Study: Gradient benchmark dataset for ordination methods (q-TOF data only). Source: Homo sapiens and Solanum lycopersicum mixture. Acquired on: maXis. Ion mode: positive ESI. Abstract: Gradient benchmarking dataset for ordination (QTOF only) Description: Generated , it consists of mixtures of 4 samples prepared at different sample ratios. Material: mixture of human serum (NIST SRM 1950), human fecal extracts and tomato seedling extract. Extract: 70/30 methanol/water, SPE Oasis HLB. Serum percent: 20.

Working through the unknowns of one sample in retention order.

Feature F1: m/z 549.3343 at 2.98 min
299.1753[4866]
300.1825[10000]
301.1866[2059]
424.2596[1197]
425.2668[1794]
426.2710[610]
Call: Best ion formula, uncertain: C32H43N4O4+. What was isolated is the M+2 isotope of that ion. Confidence 0.53.

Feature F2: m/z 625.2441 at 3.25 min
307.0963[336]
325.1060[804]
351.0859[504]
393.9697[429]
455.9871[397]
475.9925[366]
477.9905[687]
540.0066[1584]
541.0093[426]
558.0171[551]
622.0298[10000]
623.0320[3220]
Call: Best ion formula, uncertain: C30H41O14+. A better scan would help confirm this. Much of the strong signal is not assigned to this ion.

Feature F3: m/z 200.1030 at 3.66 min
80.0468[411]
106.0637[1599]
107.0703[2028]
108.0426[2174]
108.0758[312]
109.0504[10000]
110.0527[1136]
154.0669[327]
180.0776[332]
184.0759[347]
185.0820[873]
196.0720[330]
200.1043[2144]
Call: Best ion formula, uncertain: C8H14N3O3+. A better scan would help confirm this. Confidence 0.73.
Fragment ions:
- 200.1043 C8H14N3O3+ (precursor)
- 108.0426 C6H6NO+ (C2H8N2O2 lost)
- 107.0703 C4H11O3+ (C4H3N3 lost)
- 106.0637 C7H8N+ (CH6N2O3 lost)

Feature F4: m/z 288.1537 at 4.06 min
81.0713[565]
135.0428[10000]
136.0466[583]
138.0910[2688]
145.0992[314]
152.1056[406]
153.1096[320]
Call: Best ion formula, uncertain: C15H23NNaO3+. Confidence 0.72.
Fragment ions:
- 138.0910 C8H12NO+ (C7H11NaO2 lost)
- 81.0713 C6H9+

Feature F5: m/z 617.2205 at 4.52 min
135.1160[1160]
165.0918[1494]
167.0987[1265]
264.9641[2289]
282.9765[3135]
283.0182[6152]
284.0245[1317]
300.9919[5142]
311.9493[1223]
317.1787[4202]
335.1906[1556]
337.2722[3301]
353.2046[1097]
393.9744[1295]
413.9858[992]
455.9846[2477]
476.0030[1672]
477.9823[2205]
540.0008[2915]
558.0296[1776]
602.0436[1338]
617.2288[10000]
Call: Best ion formula, uncertain: C35H34N2NaO7+. Another ion of the same compound would help confirm this. Much of the strong signal is not assigned to this ion.

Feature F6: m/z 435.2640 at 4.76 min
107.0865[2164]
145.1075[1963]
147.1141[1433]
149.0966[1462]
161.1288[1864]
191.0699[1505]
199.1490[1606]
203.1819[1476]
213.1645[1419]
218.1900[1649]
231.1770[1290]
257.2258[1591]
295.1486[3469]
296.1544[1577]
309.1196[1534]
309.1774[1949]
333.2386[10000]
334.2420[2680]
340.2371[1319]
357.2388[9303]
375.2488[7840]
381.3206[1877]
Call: Best ion formula, uncertain: C27H40KO2+. Another ion of the same compound would help confirm this.

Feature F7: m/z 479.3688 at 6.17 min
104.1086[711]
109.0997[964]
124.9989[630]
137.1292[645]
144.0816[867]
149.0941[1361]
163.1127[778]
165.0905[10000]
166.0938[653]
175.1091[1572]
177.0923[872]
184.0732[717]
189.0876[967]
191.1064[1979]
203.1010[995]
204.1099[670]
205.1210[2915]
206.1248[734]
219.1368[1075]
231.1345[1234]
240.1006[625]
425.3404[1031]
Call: Likely formula C29H50O5 ([M+H]+, ion C29H51O5+). Class: Prenol lipids. A better scan would help confirm this. Confidence 0.89.
Chance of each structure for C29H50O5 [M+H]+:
- Cc1c(C)c2c(c(C)c1O)CCC(C)(CCCC(C)CCCC(C)(O)CCC(O)C(C)(C)O)O2 (24%)
- Cc1c(C)c2c(c(C)c1O)CCC(C)(CCCC(CO)CCCC(CO)CCCC(C)CO)O2 (8%)
- CCC(O)C(O)CCC(C)(O)CCCC(C)CCCC1(C)CCc2c(C)c(O)c(C)c(C)c2O1 (6%)
- something else (62%)
Fragment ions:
- 425.3404 C29H45O2+ (3 H2O lost)
- 219.1368 C14H19O2+
- 205.1210 C13H17O2+
- 191.1064 C12H15O2+
- 177.0923 C11H13O2+
- 165.0905 C10H13O2+
- 163.1127 C11H15O+
- 149.0941 C10H13O+
- 109.0997 C8H13+

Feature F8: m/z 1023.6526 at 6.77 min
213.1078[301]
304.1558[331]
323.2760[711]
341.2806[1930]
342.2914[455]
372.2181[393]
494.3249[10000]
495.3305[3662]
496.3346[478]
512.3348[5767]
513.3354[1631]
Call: Best ion formula, uncertain: C62H91N2O10+. Class: Steroids and steroid derivatives. Confidence 0.90.
Chance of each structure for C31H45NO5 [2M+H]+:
- CC(CCC(=O)Nc1ccc(O)c(C(=O)O)c1)C1CCC2C3CCC4CC(O)CCC4(C)C3CCC12C (in silico) (19%)
- something else (81%)
Fragment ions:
- 494.3249 C31H44NO4+
- 323.2760 C24H35+

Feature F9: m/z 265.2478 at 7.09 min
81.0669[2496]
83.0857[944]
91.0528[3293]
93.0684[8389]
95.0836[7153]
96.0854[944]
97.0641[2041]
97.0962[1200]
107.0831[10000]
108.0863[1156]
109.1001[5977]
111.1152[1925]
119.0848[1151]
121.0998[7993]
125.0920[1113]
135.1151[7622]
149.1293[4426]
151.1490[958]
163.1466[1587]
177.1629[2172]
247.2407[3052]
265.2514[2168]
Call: Best ion formula, uncertain: C16H34NaO+. Another ion of the same compound would help confirm this. Confidence 0.78.
Fragment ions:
- 265.2514 C16H34NaO+ (precursor)
- 125.0920 C6H14NaO+ (C10H20 lost)
- 111.1152 C8H15+ (C8H19NaO lost)
- 83.0857 C6H11+ (C10H23NaO lost)

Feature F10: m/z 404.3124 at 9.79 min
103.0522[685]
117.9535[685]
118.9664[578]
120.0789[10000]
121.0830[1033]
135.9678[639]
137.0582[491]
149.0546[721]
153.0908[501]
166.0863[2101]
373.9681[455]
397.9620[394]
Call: [M+H]+ of C25H41NO3; probably Phe-C16:0, CCCCCCCCCCCCCCCC(=O)NC(Cc1ccccc1)C(=O)O or a near isomer. Confidence 0.79.
Chance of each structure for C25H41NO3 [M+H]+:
- Phe-C16:0, CCCCCCCCCCCCCCCC(=O)NC(Cc1ccccc1)C(=O)O (79%)
- something else (21%)
Fragment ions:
- 166.0863 C9H12NO2+
- 153.0908 C9H13O2+
- 137.0582 C8H9O2+

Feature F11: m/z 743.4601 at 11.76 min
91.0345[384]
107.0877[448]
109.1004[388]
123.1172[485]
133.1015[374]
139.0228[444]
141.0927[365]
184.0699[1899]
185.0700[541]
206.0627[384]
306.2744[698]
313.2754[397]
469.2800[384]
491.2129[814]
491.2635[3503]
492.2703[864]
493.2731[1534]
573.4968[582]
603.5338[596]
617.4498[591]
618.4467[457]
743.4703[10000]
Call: Best ion formula, uncertain: C38H68N2O10P+. A better scan would help confirm this.

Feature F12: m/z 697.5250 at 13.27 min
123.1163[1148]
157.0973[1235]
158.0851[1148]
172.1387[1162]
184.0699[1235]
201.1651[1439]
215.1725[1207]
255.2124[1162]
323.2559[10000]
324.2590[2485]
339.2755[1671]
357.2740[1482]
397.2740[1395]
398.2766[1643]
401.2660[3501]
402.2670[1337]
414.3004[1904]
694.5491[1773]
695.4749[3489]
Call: Best ion formula, uncertain: C40H73O9+. Another ion of the same compound would help confirm this.

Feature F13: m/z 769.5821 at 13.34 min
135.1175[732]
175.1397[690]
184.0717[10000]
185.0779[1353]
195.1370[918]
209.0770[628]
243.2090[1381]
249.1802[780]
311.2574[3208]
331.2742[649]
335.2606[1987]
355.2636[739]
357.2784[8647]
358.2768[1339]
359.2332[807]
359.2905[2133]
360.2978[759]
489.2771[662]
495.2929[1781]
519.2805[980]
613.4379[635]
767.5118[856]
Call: Tentatively the lipid SM 38:4;O3 (C43H81N2O7P, [M+H]+). Confidence 0.56.
Fragment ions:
- 613.4379 C33H62N2O6P+ (C10H20O lost)
- 489.2771 C23H42N2O7P+
- 358.2768 C23H36NO2+
- 249.1802 C11H25N2O4+
- 195.1370 C12H19O2+
- 184.0717 C5H15NO4P+
- 135.1175 C10H15+

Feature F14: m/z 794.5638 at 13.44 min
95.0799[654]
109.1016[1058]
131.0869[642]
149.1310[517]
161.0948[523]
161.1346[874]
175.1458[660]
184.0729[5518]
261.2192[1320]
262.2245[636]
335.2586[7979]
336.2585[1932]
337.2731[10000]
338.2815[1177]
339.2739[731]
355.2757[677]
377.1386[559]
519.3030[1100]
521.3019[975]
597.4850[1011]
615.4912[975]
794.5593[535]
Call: Best ion formula, uncertain: C45H81NO8P+. Confidence 0.73.
Fragment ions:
- 521.3019 C29H46O6P+
- 519.3030 C26H48O8P+
- 337.2731 C21H37O3+
- 335.2586 C21H35O3+
- 261.2192 C18H29O+
- 184.0729 C5H15NO4P+
- 161.0948 C11H13O+
- 149.1310 C11H17+
- 131.0869 C10H11+
- 109.1016 C8H13+

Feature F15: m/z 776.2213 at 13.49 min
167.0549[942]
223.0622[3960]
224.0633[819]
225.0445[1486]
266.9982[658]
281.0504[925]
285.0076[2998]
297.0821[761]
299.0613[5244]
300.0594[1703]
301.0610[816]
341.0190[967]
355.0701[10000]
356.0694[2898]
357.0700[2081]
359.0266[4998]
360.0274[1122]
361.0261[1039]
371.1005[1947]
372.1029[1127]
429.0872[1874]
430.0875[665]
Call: Likely siloxane background ion. Confidence 0.95.

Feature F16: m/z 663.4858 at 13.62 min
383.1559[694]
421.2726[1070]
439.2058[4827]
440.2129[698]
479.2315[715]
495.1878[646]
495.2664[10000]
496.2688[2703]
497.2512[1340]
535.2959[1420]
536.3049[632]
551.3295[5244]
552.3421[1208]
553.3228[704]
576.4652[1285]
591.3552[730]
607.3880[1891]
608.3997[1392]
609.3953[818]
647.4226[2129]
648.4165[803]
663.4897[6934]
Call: Best ion formula, uncertain: C36H68N2NaO7+. A better scan would help confirm this. Much of the strong signal is not assigned to this ion.
